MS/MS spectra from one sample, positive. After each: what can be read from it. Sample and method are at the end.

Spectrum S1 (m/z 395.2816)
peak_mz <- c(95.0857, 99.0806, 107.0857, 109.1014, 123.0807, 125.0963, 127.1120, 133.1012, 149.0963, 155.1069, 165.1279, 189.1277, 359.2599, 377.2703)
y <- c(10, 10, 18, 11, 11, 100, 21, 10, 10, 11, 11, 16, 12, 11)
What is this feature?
Losses from the precursor: H2O to 377.2703, 2 H2O to 359.2599. Fragments with one fitting formula: 165.1279 C11H17O+, 155.1069 C9H15O2+, 149.0963 C10H13O+, 133.1012 C10H13+, 127.1120 C8H15O+, 125.0963 C8H13O+, 123.0807 C8H11O+, 109.1014 C8H13+, 107.0857 C8H11+, 99.0806 C6H11O+, 95.0857 C7H11+. Candidate ion formulas, none certain: C24H35N4O+, score 0.49. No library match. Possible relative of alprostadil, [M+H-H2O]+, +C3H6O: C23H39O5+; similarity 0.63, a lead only. Observed at 4.6 min.

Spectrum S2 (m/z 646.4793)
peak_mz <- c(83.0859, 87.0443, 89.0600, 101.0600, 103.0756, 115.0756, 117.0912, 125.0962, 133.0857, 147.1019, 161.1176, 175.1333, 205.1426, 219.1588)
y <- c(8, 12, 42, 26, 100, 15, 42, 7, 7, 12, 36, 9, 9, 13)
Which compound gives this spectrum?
Fragments with one fitting formula: 161.1176 C8H17O3+, 147.1019 C7H15O3+, 125.0962 C8H13O+, 117.0912 C6H13O2+, 115.0756 C6H11O2+, 103.0756 C5H11O2+, 101.0600 C5H9O2+, 89.0600 C4H9O2+, 87.0443 C4H7O2+, 83.0859 C6H11+. Often a marker: 89.0600 (polyethylene glycol unit); isomers are possible. Candidate ion formulas, none certain: C37H64N3O6+, score 0.12. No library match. Observed at 4.6 min.

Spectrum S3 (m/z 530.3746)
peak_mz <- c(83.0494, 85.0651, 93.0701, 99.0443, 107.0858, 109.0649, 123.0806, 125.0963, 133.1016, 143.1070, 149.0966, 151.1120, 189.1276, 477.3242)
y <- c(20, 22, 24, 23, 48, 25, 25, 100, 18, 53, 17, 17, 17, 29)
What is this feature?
Fragments with one fitting formula: 151.1120 C10H15O+, 149.0966 C10H13O+, 143.1070 C8H15O2+, 133.1016 C10H13+, 125.0963 C8H13O+, 123.0806 C8H11O+, 109.0649 C7H9O+, 107.0858 C8H11+, 99.0443 C5H7O2+, 93.0701 C7H9+, 85.0651 C5H9O+, 83.0494 C5H7O+. Candidate ion formulas, none certain: C25H58NO6P2+, score 0.41. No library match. Observed at 4.6 min.

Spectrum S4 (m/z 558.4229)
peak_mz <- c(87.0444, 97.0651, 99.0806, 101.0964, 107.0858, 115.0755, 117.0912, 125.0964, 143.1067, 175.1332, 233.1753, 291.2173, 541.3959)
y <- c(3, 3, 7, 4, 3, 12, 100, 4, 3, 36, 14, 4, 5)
ann <- c(NA, NA, "C6H11O+", NA, NA, "C6H11O2+", "C6H13O2+", "C8H13O+", NA, "C9H19O3+", "C12H25O4+", "C15H31O5+", "C27H57O10+ (loss of NH3)")
Identity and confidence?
Tentatively PPG (9), CC(O)COC(C)COC(C)COC(C)COC(C)COC(C)COC(C)COC(C)COC(C)CO (C27H56O10, [M+NH4]+). Estimated probability 0.65. Observed at 4.7 min.
Candidates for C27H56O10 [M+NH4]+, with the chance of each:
PPG (9), CC(O)COC(C)COC(C)COC(C)COC(C)COC(C)COC(C)COC(C)COC(C)CO: 65%
something else: 35%

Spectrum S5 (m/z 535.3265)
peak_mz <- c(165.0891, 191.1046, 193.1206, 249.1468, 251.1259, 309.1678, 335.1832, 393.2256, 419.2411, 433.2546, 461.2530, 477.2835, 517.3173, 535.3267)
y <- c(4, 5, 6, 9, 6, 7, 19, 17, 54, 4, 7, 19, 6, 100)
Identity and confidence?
Candidate ion formulas, none certain: C29H44N4NaO4+, score 0.09; C28H48NaO8+, score 0.08. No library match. Observed at 4.7 min.

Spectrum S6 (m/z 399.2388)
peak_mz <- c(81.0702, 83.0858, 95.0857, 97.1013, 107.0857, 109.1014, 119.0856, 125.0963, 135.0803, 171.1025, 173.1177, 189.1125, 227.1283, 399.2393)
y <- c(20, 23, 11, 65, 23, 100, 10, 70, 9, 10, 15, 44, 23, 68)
ann <- c("C6H9+", "C6H11+", "C7H11+", "C7H13+", "C8H11+", "C8H13+", "C9H11+", "C8H13O+", "C9H11O+", "C9H15O3+", "C9H17O3+", "C9H17O4+", "C12H19O4+ (loss of C9H16O3)", "C21H35O7+ (precursor)")
Identity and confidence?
Likely formula C21H34O7 ([M+H]+, ion C21H35O7+). Estimated probability 0.73. Observed at 4.7 min.

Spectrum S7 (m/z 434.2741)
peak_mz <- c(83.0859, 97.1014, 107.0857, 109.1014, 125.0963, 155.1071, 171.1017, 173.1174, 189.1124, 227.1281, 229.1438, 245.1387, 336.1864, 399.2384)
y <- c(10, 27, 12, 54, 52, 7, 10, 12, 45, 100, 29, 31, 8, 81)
ann <- c("C6H11+", "C7H13+", "C8H11+", "C8H13+", "C8H13O+", "C9H15O2+", "C9H15O3+", "C9H17O3+", "C9H17O4+", "C12H19O4+", "C12H21O4+", "C12H21O5+ (loss of C9H19NO3)", NA, "C21H35O7+ (loss of H2O + NH3)")
Which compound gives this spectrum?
Likely formula C21H36O8 ([M+NH4]+, ion C21H40NO8+). This scan alone may not settle the call. Estimated probability 0.72. Observed at 4.7 min.

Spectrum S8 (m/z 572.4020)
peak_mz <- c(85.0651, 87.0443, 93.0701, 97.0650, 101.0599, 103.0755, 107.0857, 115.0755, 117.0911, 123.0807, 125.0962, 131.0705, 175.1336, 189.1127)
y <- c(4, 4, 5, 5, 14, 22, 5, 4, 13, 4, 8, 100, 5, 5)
ann <- c(NA, "C4H7O2+", "C7H9+", "C6H9O+", "C5H9O2+", "C5H11O2+", "C8H11+", "C6H11O2+", "C6H13O2+", NA, "C8H13O+", "C6H11O3+", "C9H19O3+", "C9H17O4+")
Which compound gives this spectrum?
Likely formula C27H54O11 ([M+NH4]+, ion C27H58NO11+). This scan alone may not settle the call. Estimated probability 0.73. Observed at 4.7 min.

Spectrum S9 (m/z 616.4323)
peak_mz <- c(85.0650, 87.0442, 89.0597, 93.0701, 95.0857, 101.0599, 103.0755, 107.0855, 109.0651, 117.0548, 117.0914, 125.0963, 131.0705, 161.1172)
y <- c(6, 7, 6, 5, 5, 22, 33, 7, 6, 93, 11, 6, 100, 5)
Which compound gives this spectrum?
Fragments with one fitting formula: 131.0705 C6H11O3+, 125.0963 C8H13O+, 117.0914 C6H13O2+, 117.0548 C5H9O3+, 109.0651 C7H9O+, 107.0855 C8H11+, 103.0755 C5H11O2+, 101.0599 C5H9O2+, 95.0857 C7H11+, 93.0701 C7H9+, 89.0597 C4H9O2+, 87.0442 C4H7O2+, 85.0650 C5H9O+. Candidate ion formulas, none certain: C31H64NNaO7P+, score 0.15. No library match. Observed at 4.7 min.

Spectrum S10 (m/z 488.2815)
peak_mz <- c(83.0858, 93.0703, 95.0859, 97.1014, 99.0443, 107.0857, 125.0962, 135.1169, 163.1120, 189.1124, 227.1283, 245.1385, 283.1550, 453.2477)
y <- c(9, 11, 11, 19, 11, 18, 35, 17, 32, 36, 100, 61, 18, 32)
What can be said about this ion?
Fragments with one fitting formula: 163.1120 C11H15O+, 135.1169 C10H15+, 125.0962 C8H13O+, 107.0857 C8H11+, 99.0443 C5H7O2+, 97.1014 C7H13+, 95.0859 C7H11+, 93.0703 C7H9+, 83.0858 C6H11+. No formula scored well. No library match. Observed at 4.7 min.

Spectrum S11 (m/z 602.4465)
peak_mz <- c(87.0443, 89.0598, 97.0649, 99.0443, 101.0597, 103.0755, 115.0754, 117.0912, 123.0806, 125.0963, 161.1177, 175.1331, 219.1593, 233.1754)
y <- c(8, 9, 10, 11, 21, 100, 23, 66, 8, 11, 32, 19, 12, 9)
ann <- c("C4H7O2+", "C4H9O2+", "C6H9O+", "C5H7O2+", "C5H9O2+", "C5H11O2+", "C6H11O2+", "C6H13O2+", "C8H11O+", "C8H13O+", "C8H17O3+", "C9H19O3+", "C11H23O4+", "C12H25O4+")
Annotation?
Likely formula C29H60O11 ([M+NH4]+, ion C29H64NO11+). This scan alone may not settle the call. Estimated probability 0.86. Observed at 4.7 min.

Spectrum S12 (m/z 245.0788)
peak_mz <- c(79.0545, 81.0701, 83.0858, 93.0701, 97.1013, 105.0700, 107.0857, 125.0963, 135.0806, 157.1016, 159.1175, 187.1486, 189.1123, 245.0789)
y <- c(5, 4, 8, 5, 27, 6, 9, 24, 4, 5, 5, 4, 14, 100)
ann <- c("C6H7+ (loss of C6H7NaO4)", "C6H9+ (loss of C6H5NaO4)", "C6H11+ (loss of C6H3NaO4)", "C7H9+ (loss of C5H5NaO4)", NA, "C8H9+ (loss of C4H5NaO4)", "C8H11+ (loss of C4H3NaO4)", "C8H13O+ (loss of C4HNaO3)", "C9H11O+ (loss of C3H3NaO3)", NA, NA, NA, NA, "C12H14NaO4+ (precursor)")
Identity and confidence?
Likely formula C12H14O4 ([M+Na]+, ion C12H14NaO4+). Another ion of the same compound would help confirm this. Estimated probability 0.82. Observed at 4.7 min.

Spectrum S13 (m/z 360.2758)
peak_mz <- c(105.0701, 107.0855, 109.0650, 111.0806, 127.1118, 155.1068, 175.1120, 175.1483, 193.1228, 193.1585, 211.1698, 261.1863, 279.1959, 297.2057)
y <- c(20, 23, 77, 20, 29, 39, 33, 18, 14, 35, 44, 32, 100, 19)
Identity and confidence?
Candidate ion formulas, none certain: C19H38NO5+, score 0.76. Under C19H38NO5+: fragment formulas: 297.2057 C17H29O4+, 279.1959 C17H27O3+, 261.1863 C17H25O2+, 211.1698 C13H23O2+, 193.1585 C13H21O+, 193.1228 C12H17O2+, 175.1483 C13H19+, 175.1120 C12H15O+, 155.1068 C9H15O2+, 127.1118 C8H15O+, 111.0806 C7H11O+, 109.0650 C7H9O+, 107.0855 C8H11+, 105.0701 C8H9+. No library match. Observed at 4.7 min.

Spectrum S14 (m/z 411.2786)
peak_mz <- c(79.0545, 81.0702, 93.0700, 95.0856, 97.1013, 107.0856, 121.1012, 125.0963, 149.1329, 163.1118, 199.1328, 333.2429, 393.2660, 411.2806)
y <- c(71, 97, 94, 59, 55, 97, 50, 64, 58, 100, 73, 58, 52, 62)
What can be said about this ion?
Fragments with one fitting formula: 163.1118 C11H15O+, 149.1329 C11H17+, 125.0963 C8H13O+, 121.1012 C9H13+, 107.0856 C8H11+, 97.1013 C7H13+, 95.0856 C7H11+, 93.0700 C7H9+, 81.0702 C6H9+, 79.0545 C6H7+. Candidate ion formulas, none certain: C20H43O6S+, score 0.09. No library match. Observed at 4.7 min.

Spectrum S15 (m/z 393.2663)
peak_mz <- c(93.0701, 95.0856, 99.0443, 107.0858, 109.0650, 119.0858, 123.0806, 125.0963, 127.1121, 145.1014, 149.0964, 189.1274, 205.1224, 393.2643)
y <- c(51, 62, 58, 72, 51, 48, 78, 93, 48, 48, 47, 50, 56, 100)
ann <- c("C7H9+", "C7H11+", "C5H7O2+", "C8H11+", "C7H9O+", "C9H11+", "C8H11O+", "C8H13O+", "C8H15O+", "C11H13+", "C10H13O+", "C13H17O+", "C13H17O2+ (loss of C10H20O3)", "C23H37O5+ (precursor)")
What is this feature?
Ion formula probably C23H37O5+. Estimated probability 0.79. Observed at 4.7 min.

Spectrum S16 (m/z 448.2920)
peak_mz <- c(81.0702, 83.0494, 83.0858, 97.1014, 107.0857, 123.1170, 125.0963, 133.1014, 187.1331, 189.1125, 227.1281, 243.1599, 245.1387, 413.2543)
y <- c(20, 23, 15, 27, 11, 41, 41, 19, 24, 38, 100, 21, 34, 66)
ann <- c("C6H9+", "C5H7O+", "C6H11+", "C7H13+", "C8H11+", "C9H15+", "C8H13O+", "C10H13+", "C10H19O3+", "C9H17O4+", "C12H19O4+", "C13H23O4+", "C12H21O5+", "C22H37O7+ (loss of H2O + NH3)")
Best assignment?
Ion formula probably C22H42NO8+. Observed at 4.7 min.

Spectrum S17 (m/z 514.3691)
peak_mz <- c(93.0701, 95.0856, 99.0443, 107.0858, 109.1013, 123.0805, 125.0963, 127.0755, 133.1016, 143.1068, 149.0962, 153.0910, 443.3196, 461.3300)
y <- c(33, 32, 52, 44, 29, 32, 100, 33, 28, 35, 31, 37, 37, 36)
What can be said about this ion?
Candidate ion formulas, none certain: C35H48NO2+, score 0.87. Under C35H48NO2+: assigned ions: 153.0910 C9H13O2+, 149.0962 C10H13O+, 143.1068 C8H15O2+, 133.1016 C10H13+, 127.0755 C7H11O2+, 125.0963 C8H13O+, 123.0805 C8H11O+, 109.1013 C8H13+, 107.0858 C8H11+, 99.0443 C5H7O2+, 95.0856 C7H11+, 93.0701 C7H9+. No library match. Observed at 4.8 min.

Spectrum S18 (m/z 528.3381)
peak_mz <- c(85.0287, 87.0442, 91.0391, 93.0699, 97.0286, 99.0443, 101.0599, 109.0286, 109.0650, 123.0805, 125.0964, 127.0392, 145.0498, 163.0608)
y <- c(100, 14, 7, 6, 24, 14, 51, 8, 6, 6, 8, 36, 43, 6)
ann <- c("C4H5O2+", "C4H7O2+", "C3H7O3+", "C7H9+", "C5H5O2+", "C5H7O2+", "C5H9O2+", "C6H5O2+", "C7H9O+", "C8H11O+", "C8H13O+", "C6H7O3+", "C6H9O4+", "C6H11O5+")
Annotation?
Tentatively CCCCCCCCCCCCOC1OC(CO)C(OC2OC(CO)C(O)C(O)C2O)C(O)C1O or a related isomer (C24H46O11, [M+NH4]+). Estimated probability 0.57. Observed at 4.8 min.
Candidates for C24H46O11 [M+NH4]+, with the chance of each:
CCCCCCCCCCCCOC1OC(COC2OC(CO)C(O)C(O)C2O)C(O)C(O)C1O: 6%
CCCCCCCCCCCCOC1OC(CO)C(OC2OC(CO)C(O)C(O)C2O)C(O)C1O: 4%
something else: 90%

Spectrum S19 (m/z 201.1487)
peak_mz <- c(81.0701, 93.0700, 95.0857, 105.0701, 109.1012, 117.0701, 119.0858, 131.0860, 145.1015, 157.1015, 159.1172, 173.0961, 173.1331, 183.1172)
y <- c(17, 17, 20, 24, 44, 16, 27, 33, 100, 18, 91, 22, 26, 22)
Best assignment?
Composition C11H21O3+; not identified further. This scan alone may not settle the call. Observed at 4.8 min.

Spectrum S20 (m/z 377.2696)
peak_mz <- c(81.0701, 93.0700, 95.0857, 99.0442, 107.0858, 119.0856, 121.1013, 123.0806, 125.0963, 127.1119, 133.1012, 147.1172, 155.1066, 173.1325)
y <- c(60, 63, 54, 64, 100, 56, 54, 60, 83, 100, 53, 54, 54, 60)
ann <- c("C6H9+", "C7H9+", "C7H11+", "C5H7O2+", "C8H11+", "C9H11+", "C9H13+", "C8H11O+", "C8H13O+", "C8H15O+", "C10H13+", "C11H15+", "C9H15O2+", "C13H17+")
What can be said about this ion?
Ion formula probably C23H37O4+. This scan alone may not settle the call. Estimated probability 0.78. Observed at 4.8 min.

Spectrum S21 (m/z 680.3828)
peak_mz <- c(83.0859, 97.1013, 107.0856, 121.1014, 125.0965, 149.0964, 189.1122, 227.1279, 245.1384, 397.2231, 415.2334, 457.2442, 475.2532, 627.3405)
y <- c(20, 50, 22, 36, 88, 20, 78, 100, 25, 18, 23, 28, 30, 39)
ann <- c("C6H11+", "C7H13+", "C8H11+", "C9H13+", "C8H13O+", "C10H13O+", "C9H17O4+", "C12H19O4+", "C12H21O5+", "C21H33O7+", "C21H35O8+", "C23H37O9+", "C23H39O10+", "C32H51O12+ (loss of 2 H2O + NH3)")
Identity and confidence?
Ion formula probably C32H58NO14+. Observed at 4.8 min.

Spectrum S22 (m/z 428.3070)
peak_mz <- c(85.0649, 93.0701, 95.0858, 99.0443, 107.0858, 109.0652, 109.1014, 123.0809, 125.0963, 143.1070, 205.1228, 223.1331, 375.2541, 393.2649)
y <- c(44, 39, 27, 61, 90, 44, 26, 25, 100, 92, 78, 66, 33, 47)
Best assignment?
Fragments with one fitting formula: 143.1070 C8H15O2+, 125.0963 C8H13O+, 123.0809 C8H11O+, 109.1014 C8H13+, 109.0652 C7H9O+, 107.0858 C8H11+, 99.0443 C5H7O2+, 95.0858 C7H11+, 93.0701 C7H9+, 85.0649 C5H9O+. No formula scored well. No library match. Observed at 4.8 min.

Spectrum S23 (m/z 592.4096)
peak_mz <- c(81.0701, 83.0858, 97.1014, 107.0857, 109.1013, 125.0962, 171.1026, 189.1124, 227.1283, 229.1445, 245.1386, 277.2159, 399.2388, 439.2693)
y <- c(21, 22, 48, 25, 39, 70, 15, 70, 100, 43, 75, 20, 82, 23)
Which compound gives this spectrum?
Fragments with one fitting formula: 125.0962 C8H13O+, 109.1013 C8H13+, 107.0857 C8H11+, 97.1014 C7H13+, 83.0858 C6H11+, 81.0701 C6H9+. Candidate ion formulas, none certain: C34H55N3NaO4+, score 0.08. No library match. Observed at 4.8 min.

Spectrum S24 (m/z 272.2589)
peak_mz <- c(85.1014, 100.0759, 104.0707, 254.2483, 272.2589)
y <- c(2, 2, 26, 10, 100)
ann <- c("C6H13+ (loss of C10H21NO2)", "C5H10NO+ (loss of C11H24O)", "C4H10NO2+ (loss of C12H24)", "C16H32NO+ (loss of H2O)", "C16H34NO2+ (precursor)")
Annotation?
Likely 2-(Dodecyldimethylammonio)acetate, CCCCCCCCCCCC[N+](C)(C)CC(=O)[O-] or a close isomer (C16H33NO2, [M+H]+). Likely class: Carboxylic acids and derivatives. Estimated probability 0.76. Observed at 4.8 min.
Candidates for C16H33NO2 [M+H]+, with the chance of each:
2-(Dodecyldimethylammonio)acetate, CCCCCCCCCCCC[N+](C)(C)CC(=O)[O-]: 76%
something else: 24%

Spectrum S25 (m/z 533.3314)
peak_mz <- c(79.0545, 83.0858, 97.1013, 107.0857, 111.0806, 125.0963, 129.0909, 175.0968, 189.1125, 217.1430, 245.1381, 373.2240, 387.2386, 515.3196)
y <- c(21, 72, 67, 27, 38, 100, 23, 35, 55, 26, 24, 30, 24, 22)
ann <- c("C6H7+", "C6H11+", "C7H13+", "C8H11+", "C7H11O+", "C8H13O+", "C7H13O2+", "C8H15O4+", "C9H17O4+", "C11H21O4+", "C12H21O5+", "C19H33O7+ (loss of C8H16O3)", "C20H35O7+ (loss of C7H14O3)", NA)
Annotation?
Ion formula probably C27H49O10+. Observed at 4.8 min.

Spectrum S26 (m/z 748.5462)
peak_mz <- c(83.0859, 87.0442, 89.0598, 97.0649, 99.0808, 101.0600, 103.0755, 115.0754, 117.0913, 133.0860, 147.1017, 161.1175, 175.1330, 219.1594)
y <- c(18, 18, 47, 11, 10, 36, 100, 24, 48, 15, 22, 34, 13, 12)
ann <- c("C6H11+", "C4H7O2+", "C4H9O2+", "C6H9O+", "C6H11O+", "C5H9O2+", "C5H11O2+", "C6H11O2+", "C6H13O2+", "C6H13O3+", "C7H15O3+", "C8H17O3+", "C9H19O3+", "C11H23O4+")
Identity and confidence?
Likely formula C36H74O14 ([M+NH4]+, ion C36H78NO14+). This scan alone may not settle the call. Estimated probability 0.75. Observed at 4.9 min.

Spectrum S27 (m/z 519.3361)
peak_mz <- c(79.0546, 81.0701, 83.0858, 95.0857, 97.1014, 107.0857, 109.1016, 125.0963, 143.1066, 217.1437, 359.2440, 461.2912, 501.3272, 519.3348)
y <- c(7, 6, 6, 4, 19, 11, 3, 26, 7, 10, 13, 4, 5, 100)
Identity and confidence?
Fragments with one fitting formula: 143.1066 C8H15O2+, 125.0963 C8H13O+, 109.1016 C8H13+, 107.0857 C8H11+, 97.1014 C7H13+, 95.0857 C7H11+, 83.0858 C6H11+, 81.0701 C6H9+, 79.0546 C6H7+. Candidate ion formulas, none certain: C27H51O7S+, score 0.46. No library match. Observed at 4.9 min.

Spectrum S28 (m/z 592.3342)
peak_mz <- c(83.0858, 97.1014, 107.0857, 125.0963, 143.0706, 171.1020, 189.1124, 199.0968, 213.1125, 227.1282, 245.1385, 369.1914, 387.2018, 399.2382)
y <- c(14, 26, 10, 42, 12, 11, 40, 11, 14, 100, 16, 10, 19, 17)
ann <- c("C6H11+", "C7H13+", "C8H11+", "C8H13O+", "C7H11O3+", "C9H15O3+", "C9H17O4+", "C10H15O4+", "C11H17O4+", "C12H19O4+", "C12H21O5+", "C19H29O7+", "C19H31O8+", "C21H35O7+ (loss of C7H15NO5)")
What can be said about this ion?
Ion formula probably C28H50NO12+. Observed at 4.9 min.

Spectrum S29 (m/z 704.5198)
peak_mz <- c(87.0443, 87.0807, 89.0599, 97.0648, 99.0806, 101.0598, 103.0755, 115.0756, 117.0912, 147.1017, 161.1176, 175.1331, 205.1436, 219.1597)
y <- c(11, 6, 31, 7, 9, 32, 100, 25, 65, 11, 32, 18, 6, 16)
ann <- c("C4H7O2+", "C5H11O+", "C4H9O2+", "C6H9O+", "C6H11O+", "C5H9O2+", "C5H11O2+", "C6H11O2+", "C6H13O2+", "C7H15O3+", "C8H17O3+", "C9H19O3+", "C10H21O4+", "C11H23O4+")
Which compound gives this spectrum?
Likely formula C34H70O13 ([M+NH4]+, ion C34H74NO13+). Likely class: Organooxygen compounds. Estimated probability 0.71. Observed at 4.9 min.

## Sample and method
Source given for the study: Homo sapiens
MS platform: Q Exactive
Study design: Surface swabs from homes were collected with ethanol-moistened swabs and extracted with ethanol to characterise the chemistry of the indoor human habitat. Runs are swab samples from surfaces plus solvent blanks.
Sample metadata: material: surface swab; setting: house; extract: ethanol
Project: Homechem LCMS data
Keywords: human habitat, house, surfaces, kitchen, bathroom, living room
